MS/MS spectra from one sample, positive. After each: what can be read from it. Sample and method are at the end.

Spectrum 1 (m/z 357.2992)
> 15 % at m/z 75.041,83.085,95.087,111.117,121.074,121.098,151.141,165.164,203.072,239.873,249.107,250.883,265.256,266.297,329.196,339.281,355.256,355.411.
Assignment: Best ion formula, uncertain: C21H41O4+. Much of the strong signal is not assigned to this ion. RT = 7.5 min

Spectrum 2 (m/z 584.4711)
> 15 % at m/z 133.084,567.447 [C30H63O9+],584.471 [precursor].
≤ 15 % at m/z 89.059 [C4H9O2+],113.131,117.094,131.071 [C6H11O3+],141.160,177.110 [C8H17O4+],221.139 [C10H21O5+],285.279 [C18H37O2+],286.280,327.203 [C14H31O8+],371.218,412.227,568.444 [C29H62NO9+],569.447,570.455.
Assignment: Best ion formula, uncertain: C30H66NO9+. RT = 7.6 min

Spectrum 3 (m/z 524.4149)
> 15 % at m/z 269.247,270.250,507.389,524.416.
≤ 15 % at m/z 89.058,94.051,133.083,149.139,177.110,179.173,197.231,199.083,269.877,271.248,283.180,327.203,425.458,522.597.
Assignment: Precursor loses NH3 to 507.389. RT = 7.6 min

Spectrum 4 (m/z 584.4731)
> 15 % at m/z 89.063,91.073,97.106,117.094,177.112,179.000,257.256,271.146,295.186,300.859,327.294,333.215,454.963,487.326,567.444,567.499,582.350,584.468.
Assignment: Best ion formula, uncertain: C30H66NO9+. A better scan would help confirm this. Much of the strong signal is not assigned to this ion. RT = 7.6 min

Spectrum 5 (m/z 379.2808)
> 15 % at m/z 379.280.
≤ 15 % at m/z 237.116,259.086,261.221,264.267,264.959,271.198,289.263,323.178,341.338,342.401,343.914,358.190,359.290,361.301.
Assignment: Ion formula C21H40NaO4+; adduct and structure open. This ion alone may not settle the call. RT = 7.6 min

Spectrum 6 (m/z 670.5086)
> 15 % at m/z 283.262 [C18H35O2+],284.266,670.507 [precursor].
≤ 15 % at m/z 89.056,133.086 [C6H13O3+],134.087,168.043,233.232,253.226,653.474,654.487.
Assignment: [M+NH4]+ of C34H68O11; a weak lead is CCCCCCCCCCCCCCCC(=O)OCCOCCOCCOCCOCCOCCOCCOCCOCCO or something close to it. A better scan would help confirm this. RT = 7.8 min.
Ranked candidates for C34H68O11 [M+NH4]+: 0.63 CCCCCCCCCCCCCCCC(=O)OCCOCCOCCOCCOCCOCCOCCOCCOCCO; 0.37 none of these

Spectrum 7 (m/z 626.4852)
> 15 % at m/z 133.085 [C6H13O3+],283.261 [C18H35O2+],284.264,285.266,609.445,626.488 [precursor].
≤ 15 % at m/z 89.075,132.144,196.043,227.128 [C12H19O4+],234.997,239.233,282.965,287.808,366.798,415.346,567.322,610.447 [C31H64NO10+].
Assignment: [M+NH4]+ of C32H64O10; a weak lead is CCCCCCCCCCCCCCCC(=O)OCCOCCOCCOCCOCCOCCOCCOCCO or something close to it. A better scan would help confirm this. RT = 7.8 min.
Ranked candidates for C32H64O10 [M+NH4]+: 0.69 CCCCCCCCCCCCCCCC(=O)OCCOCCOCCOCCOCCOCCOCCOCCO; 0.31 none of these

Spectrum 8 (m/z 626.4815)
> 15 % at m/z 133.088,283.261 [C18H35O2+],626.480 [precursor].
≤ 15 % at m/z 173.155 [C10H21O2+],197.071,202.146,221.137 [C10H21O5+],284.269,285.220 [C20H29O+],285.277 [C18H37O2+],286.141,286.264,287.069,311.275 [C23H35+],609.457 [C32H65O10+],609.545,610.455 [C31H64NO10+],622.867.
Assignment: Likely CCCCCCCCCCCCCCCC(=O)OCCOCCOCCOCCOCCOCCOCCOCCO or a close isomer (C32H64O10, [M+NH4]+). A better scan would help confirm this. RT = 7.8 min.
Ranked candidates for C32H64O10 [M+NH4]+: 0.73 CCCCCCCCCCCCCCCC(=O)OCCOCCOCCOCCOCCOCCOCCOCCO; 0.27 none of these

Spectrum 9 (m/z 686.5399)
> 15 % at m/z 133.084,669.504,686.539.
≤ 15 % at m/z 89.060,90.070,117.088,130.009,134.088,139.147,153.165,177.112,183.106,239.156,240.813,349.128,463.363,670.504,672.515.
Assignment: Best ion formula, uncertain: C35H76NO11+. A better scan would help confirm this. RT = 7.8 min

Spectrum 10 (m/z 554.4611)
> 15 % at m/z 133.086,371.101,537.433 [C29H61O8+],538.438,554.461 [precursor].
≤ 15 % at m/z 89.058,141.159,177.109,221.137,223.064,225.037,265.158,298.066,328.215,343.318,355.063,372.103,539.447.
Assignment: Best ion formula, uncertain: C29H64NO8+. This ion alone may not settle the call. RT = 7.9 min

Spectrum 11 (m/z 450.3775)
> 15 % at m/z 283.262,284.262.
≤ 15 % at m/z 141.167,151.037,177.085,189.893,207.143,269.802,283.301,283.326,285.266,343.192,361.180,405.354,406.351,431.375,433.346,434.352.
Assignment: Ion formula C24H52NO6+; adduct and structure open. A better scan would help confirm this. Much of the strong signal is not assigned to this ion. RT = 7.9 min

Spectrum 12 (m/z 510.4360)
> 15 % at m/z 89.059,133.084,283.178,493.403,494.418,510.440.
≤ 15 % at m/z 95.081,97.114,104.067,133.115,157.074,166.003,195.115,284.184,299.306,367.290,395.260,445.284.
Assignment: Ion formula C27H60NO7+; adduct and structure open. A better scan would help confirm this. RT = 8.0 min

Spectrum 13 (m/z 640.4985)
> 15 % at m/z 297.279 [C19H37O2+],298.281,640.496 [precursor].
≤ 15 % at m/z 89.055,126.894,133.094,187.060 [C8H11O5+],218.188,261.081 [C7H17O10+],261.183 [C17H25O2+],267.073,291.116,299.286,310.312 [C20H40NO+],383.021,429.356,623.472 [C33H67O10+],624.482.
Assignment: Likely formula C33H66O10 ([M+NH4]+, ion C33H70NO10+). A better scan would help confirm this. RT = 8.2 min.
Ranked candidates for C33H66O10 [M+NH4]+: 0.16 CCCCCCCCCCCCCCCCC(=O)OCCOCCOCCOCCOCCOCCOCCOCCO (in silico); 0.84 none of these

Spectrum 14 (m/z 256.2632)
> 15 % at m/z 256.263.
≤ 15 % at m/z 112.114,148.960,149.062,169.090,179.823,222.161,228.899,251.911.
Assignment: Best ion formula, uncertain: C16H34NO+. A better scan would help confirm this. RT = 8.2 min

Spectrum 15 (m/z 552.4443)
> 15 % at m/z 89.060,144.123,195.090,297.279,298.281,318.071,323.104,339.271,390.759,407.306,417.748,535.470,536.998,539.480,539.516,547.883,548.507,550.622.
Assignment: Low-mass fragments fit 144.123 C5H14N5+, 89.060 C4H9O2+. RT = 8.2 min

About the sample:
Source: Homo sapiens
Instrument: maXis
Study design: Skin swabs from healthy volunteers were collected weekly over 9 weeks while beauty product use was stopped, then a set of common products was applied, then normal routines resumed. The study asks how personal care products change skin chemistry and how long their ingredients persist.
Run details: material: skin swab, Face; method: C18 positive ESI, maXis Q-TOF; treatment: no beauty products; clinical group: healthy; time: week 1.5
Study: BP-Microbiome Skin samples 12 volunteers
